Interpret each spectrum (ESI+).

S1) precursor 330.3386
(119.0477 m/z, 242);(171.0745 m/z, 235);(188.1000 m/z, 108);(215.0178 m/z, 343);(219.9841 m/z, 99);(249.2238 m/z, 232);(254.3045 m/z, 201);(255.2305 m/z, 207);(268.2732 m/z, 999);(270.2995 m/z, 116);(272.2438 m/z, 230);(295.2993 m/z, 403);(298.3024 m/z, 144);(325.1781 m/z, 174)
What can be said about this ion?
Tentative composition C20H44NO2+. Some main peaks are unassigned, so the spectrum may be mixed. RT 1436 s.

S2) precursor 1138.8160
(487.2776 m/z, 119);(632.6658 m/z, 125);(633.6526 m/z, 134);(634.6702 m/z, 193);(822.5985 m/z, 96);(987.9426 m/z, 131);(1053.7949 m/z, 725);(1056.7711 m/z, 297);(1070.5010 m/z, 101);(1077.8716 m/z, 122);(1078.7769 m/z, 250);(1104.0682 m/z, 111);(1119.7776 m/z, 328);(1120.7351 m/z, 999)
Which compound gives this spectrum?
Tentative composition C60H114NO18+. What was isolated is the M+2 isotope of that ion. RT 1436 s.

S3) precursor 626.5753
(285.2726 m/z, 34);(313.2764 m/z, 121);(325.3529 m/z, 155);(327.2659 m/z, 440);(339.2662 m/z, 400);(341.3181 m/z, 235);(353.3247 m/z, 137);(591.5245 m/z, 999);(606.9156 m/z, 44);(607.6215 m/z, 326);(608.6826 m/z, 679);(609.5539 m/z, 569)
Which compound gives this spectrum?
Tentative composition C38H76NO5+. RT 1441 s.

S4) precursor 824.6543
(146.9827 m/z, 631) "C2H5NaO4P+";(184.0745 m/z, 64);(619.6064 m/z, 481) "C41H79O3+";(640.6041 m/z, 104) "C41H79NNaO2+";(641.5917 m/z, 294) "C43H77O3+";(764.5933 m/z, 44);(765.5820 m/z, 999) "C43H83NaO7P+";(824.6588 m/z, 127) "precursor"
Which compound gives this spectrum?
Tentative composition C46H92NNaO7P+. Likely class: Glycerophospholipids. Estimated probability 0.64. RT 1449 s.

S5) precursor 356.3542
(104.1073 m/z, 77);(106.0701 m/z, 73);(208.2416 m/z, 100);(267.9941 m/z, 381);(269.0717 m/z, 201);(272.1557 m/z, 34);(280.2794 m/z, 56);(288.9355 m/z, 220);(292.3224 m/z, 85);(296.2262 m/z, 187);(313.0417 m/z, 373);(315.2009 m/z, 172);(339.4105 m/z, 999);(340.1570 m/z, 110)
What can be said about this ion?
Ion formula C22H46NO2+; adduct and structure open. Some main peaks are unassigned, so the spectrum may be mixed. RT 1430 s.

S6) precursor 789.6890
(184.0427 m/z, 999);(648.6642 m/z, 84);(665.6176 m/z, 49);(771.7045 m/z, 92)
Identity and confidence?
Tentative composition C45H94N2O6P+. RT 1434 s.

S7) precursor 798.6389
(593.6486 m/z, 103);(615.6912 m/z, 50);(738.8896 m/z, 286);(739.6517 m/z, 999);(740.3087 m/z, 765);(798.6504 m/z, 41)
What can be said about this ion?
Tentative composition C44H90NNaO7P+. A better scan would help confirm this. RT 1442 s.

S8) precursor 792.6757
(252.2704 m/z, 123) "C17H34N+";(264.2704 m/z, 999) "C18H34N+";(282.2811 m/z, 119) "C18H36NO+";(614.6276 m/z, 42) "C42H80NO+"
What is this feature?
Probably HexCer 42:2;O2, C48H91NO8, as [M+H-H2O]+. Estimated probability 0.82. RT 1419 s.

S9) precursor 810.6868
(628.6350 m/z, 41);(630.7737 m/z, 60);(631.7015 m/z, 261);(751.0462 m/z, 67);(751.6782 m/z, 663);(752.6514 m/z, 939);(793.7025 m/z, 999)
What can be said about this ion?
Tentative composition C48H92NO8+. A better scan would help confirm this. RT 1419 s.

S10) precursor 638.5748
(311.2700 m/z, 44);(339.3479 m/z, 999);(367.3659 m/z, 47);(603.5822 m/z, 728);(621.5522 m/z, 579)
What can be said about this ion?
Ion formula C39H76NO5+; adduct and structure open. A better scan would help confirm this. RT 1410 s.

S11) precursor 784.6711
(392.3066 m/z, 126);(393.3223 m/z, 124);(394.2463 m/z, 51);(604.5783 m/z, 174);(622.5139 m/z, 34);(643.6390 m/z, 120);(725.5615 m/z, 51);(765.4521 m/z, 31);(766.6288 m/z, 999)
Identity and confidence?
Tentative composition C46H90NO8+. A better scan would help confirm this. RT 1422 s.

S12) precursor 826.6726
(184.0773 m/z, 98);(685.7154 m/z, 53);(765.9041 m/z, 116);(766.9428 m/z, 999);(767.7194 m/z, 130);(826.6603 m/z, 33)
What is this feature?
Tentative composition C48H93NO7P+. A better scan would help confirm this. Some main peaks are unassigned, so the spectrum may be mixed. RT 1439 s.

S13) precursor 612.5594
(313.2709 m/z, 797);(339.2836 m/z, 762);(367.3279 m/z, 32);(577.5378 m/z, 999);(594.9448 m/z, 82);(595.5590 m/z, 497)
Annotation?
Ion formula C37H74NO5+; adduct and structure open. RT 1405 s.

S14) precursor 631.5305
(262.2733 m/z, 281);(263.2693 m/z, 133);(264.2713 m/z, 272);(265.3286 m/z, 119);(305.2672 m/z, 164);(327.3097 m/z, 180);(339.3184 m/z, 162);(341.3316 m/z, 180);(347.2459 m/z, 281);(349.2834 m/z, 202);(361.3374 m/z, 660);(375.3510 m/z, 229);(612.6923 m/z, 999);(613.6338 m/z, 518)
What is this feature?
Tentative composition C38H72NaO5+. This ion alone may not settle the call. RT 1441 s.

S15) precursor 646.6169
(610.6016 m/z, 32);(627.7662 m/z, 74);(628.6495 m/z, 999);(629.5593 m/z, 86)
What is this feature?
Ion formula C42H80NO3+; adduct and structure open. A better scan would help confirm this. Some main peaks are unassigned, so the spectrum may be mixed. RT 1431 s.

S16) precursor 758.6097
(392.4276 m/z, 999) "C27H54N+";(393.0297 m/z, 399);(446.3760 m/z, 113);(740.6258 m/z, 358)
Identity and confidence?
Probably PE 38:0, C43H86NO8P, as [M+H-H2O]+. A better scan would help confirm this. Estimated probability 0.71. RT 1443 s.

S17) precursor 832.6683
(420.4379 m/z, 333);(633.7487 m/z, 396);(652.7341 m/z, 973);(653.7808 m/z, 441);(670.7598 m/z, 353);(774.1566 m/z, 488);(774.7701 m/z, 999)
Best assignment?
Tentative composition C48H91NNaO8+. This ion alone may not settle the call. RT 1418 s.

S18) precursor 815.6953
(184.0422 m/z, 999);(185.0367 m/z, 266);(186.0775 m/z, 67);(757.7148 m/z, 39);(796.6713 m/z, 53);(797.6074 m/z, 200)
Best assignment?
Tentative composition C47H94N2O6P+. What was isolated is the M+2 isotope of that ion. RT 1411 s.

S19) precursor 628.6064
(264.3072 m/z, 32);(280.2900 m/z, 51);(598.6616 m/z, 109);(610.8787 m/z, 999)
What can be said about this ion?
Ion formula C42H78NO2+; adduct and structure open. A better scan would help confirm this. Some main peaks are unassigned, so the spectrum may be mixed. RT 1429 s.

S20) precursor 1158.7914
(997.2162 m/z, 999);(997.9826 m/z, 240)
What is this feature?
Tentative composition C60H113NNaO18+. This ion alone may not settle the call. Some main peaks are unassigned, so the spectrum may be mixed. RT 1434 s.

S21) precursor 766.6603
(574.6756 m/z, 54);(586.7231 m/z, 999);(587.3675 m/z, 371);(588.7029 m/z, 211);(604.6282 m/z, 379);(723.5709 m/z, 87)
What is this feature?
Ion formula C46H88NO7+; adduct and structure open. A better scan would help confirm this. Some main peaks are unassigned, so the spectrum may be mixed. RT 1422 s.

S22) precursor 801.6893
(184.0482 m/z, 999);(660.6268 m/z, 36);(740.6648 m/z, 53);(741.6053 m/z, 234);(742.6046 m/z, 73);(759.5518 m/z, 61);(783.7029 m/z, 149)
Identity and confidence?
Tentative composition C46H94N2O6P+. A better scan would help confirm this. RT 1444 s.

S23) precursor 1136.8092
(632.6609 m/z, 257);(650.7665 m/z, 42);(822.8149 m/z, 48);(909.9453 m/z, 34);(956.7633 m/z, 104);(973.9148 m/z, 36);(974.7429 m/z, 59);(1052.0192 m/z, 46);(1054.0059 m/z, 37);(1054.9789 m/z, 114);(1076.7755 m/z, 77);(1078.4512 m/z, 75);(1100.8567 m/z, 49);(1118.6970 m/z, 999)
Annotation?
Tentative composition C60H114NO18+. A better scan would help confirm this. Some main peaks are unassigned, so the spectrum may be mixed. RT 1433 s.

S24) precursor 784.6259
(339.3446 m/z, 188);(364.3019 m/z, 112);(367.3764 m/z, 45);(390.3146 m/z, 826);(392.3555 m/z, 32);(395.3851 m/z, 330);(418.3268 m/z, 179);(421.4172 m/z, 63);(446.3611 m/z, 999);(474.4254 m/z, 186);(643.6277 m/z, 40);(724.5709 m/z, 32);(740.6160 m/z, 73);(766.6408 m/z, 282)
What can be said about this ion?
Tentative composition C45H87NO7P+. RT 1447 s.

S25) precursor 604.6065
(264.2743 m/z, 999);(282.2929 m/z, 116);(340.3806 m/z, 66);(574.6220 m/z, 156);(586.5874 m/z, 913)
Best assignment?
Tentative composition C40H78NO2+. Some main peaks are unassigned, so the spectrum may be mixed. RT 1424 s.

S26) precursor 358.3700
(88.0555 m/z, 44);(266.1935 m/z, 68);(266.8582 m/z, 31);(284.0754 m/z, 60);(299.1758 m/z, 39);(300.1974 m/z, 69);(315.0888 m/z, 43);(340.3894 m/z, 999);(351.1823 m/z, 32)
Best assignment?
Tentative composition C22H48NO2+. RT 1438 s.

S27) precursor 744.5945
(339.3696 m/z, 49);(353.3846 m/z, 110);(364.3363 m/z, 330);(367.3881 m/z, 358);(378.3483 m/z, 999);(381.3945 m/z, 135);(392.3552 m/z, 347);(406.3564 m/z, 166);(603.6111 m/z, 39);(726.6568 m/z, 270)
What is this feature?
Tentative composition C42H83NO7P+. A better scan would help confirm this. RT 1420 s.

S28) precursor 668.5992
(283.2649 m/z, 106) "C18H35O2+";(311.2964 m/z, 110) "C20H39O2+";(668.5997 m/z, 999) "precursor"
Which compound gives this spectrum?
Probably Cer 42:3;O2, C42H79NO3, as [M+Na]+. This ion alone may not settle the call. Estimated probability 0.83. RT 1430 s.

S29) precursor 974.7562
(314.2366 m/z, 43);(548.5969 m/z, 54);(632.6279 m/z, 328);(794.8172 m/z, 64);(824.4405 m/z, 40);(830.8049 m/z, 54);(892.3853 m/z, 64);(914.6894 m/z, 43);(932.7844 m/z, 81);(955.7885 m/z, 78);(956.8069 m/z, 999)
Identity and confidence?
Tentative composition C54H104NO13+. Some main peaks are unassigned, so the spectrum may be mixed. RT 1451 s.

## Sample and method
Organism: Homo sapiens
Acquired on: LTQ Orbitrap Velos
Time: 48 h
Strain: HEK293T
Treatment: viral protein NSP4 plasmid
Material: cells
Data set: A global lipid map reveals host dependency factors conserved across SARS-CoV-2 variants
